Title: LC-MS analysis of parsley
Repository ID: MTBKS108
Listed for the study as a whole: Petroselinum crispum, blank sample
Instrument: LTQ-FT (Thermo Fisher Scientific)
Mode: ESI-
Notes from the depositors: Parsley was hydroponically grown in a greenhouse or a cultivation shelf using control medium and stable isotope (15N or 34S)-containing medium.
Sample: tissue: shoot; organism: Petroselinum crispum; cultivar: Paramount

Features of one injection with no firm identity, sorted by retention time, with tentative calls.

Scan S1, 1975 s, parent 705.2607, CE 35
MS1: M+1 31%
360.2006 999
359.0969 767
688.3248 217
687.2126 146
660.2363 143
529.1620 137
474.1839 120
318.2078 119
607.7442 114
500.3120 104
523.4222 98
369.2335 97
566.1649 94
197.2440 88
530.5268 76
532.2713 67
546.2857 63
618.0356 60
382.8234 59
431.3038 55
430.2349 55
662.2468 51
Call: Ion formula probably C31H45O18-. This scan alone may not settle the call. Some main peaks are unassigned, so the spectrum may be mixed.

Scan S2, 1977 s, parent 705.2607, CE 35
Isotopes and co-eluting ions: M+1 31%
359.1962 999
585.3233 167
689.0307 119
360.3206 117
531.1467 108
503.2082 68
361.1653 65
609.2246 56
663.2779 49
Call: Ion formula probably C31H45O18-. This scan alone may not settle the call. Some main peaks are unassigned, so the spectrum may be mixed.

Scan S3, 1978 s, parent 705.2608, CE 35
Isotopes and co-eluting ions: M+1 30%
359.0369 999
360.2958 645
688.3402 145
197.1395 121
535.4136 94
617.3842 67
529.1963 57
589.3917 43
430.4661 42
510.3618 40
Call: Ion formula probably C31H45O18-. This scan alone may not settle the call.

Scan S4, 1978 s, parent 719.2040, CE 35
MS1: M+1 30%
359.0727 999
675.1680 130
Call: Formula candidates: C43H31N2O9- (score 0.21, explains 88%).

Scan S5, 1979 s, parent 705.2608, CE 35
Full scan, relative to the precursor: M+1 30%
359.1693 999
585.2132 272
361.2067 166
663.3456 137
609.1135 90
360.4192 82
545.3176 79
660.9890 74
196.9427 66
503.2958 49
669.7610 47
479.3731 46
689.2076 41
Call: Ion formula probably C31H45O18-. This scan alone may not settle the call.

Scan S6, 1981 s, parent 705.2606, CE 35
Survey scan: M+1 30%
359.0214 999
585.3369 102
197.0005 52
361.2550 50 <C26H33O->
Call: Ion formula probably C31H45O18-. This scan alone may not settle the call.

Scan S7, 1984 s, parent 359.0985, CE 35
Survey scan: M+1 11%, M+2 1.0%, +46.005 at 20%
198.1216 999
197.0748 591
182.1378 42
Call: Ion formula C15H19O10-; adduct and structure open. This scan alone may not settle the call. Some main peaks are unassigned, so the spectrum may be mixed.

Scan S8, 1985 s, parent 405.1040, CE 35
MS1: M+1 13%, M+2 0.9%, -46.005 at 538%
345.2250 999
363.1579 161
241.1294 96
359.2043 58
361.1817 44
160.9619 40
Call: Ion formula probably C16H21O12-. Another ion of the same compound would help confirm this. Some main peaks are unassigned, so the spectrum may be mixed.

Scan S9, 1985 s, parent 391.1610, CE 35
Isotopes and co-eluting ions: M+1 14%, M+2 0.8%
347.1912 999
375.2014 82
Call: Ion formula C17H27O10-; adduct and structure open. This scan alone may not settle the call. Some main peaks are unassigned, so the spectrum may be mixed.

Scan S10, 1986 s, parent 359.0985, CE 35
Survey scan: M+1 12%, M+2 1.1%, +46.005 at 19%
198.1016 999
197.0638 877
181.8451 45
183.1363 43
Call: Ion formula C15H19O10-; adduct and structure open. This scan alone may not settle the call. Some main peaks are unassigned, so the spectrum may be mixed.

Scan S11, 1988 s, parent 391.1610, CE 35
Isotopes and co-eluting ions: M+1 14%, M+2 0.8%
347.1721 999 <C16H27O8->
Call: Ion formula probably C17H27O10-.

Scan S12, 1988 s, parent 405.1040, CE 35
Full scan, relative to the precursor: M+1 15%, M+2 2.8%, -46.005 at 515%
345.1203 999
361.3485 176
363.1953 122
240.9838 75 <C5H5O11->
177.1652 69
224.8974 61
343.4066 60
160.8130 58
178.9278 50
Call: Ion formula probably C16H21O12-. Another ion of the same compound would help confirm this.

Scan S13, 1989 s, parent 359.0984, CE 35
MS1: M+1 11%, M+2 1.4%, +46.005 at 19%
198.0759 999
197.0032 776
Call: Ion formula C15H19O10-; adduct and structure open. This scan alone may not settle the call.

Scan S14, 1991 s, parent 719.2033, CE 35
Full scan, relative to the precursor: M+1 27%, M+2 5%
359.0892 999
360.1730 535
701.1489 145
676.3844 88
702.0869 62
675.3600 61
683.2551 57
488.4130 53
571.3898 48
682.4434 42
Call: Ion formula probably C30H39O20-. This scan alone may not settle the call.

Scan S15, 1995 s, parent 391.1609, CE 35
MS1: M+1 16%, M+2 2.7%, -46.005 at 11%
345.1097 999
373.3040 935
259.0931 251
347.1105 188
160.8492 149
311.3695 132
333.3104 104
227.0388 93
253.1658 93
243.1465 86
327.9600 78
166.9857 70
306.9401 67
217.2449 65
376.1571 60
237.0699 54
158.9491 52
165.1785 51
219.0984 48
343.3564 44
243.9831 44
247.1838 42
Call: Ion formula C17H27O10-; adduct and structure open. This scan alone may not settle the call. Some main peaks are unassigned, so the spectrum may be mixed.

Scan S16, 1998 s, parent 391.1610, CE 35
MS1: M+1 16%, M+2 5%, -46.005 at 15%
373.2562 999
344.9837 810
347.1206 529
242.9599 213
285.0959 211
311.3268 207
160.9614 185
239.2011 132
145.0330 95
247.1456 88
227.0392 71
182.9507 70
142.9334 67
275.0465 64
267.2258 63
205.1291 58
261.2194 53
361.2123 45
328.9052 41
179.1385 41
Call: Ion formula C17H27O10-; adduct and structure open. This scan alone may not settle the call. Some main peaks are unassigned, so the spectrum may be mixed.

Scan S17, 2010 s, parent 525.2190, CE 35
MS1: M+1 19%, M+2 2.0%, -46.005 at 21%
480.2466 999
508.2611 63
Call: Ion formula probably C22H37O14-. This scan alone may not settle the call. Some main peaks are unassigned, so the spectrum may be mixed.

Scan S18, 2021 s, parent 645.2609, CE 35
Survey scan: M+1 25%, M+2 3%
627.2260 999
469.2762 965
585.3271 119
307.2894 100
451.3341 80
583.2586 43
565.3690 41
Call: Formula candidates: C39H37N2O7- (score 0.17, explains 63%).

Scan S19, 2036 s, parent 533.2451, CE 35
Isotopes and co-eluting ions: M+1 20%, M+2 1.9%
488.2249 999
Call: Neutral losses: CH3NO to 488.2249. Formula candidates: C29H36F3N2O2S- (score 0.46, explains 63%).

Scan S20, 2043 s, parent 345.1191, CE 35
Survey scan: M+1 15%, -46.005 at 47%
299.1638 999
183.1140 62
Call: Ion formula probably C15H21O9-. This scan alone may not settle the call. Some main peaks are unassigned, so the spectrum may be mixed.

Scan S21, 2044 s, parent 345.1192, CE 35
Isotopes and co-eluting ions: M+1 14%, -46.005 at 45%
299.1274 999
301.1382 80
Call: Ion formula probably C15H21O9-. This scan alone may not settle the call. Some main peaks are unassigned, so the spectrum may be mixed.

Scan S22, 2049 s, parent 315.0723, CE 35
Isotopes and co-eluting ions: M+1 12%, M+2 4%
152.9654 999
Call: Ion formula probably C15H12FN4OS-. This scan alone may not settle the call. Some main peaks are unassigned, so the spectrum may be mixed.
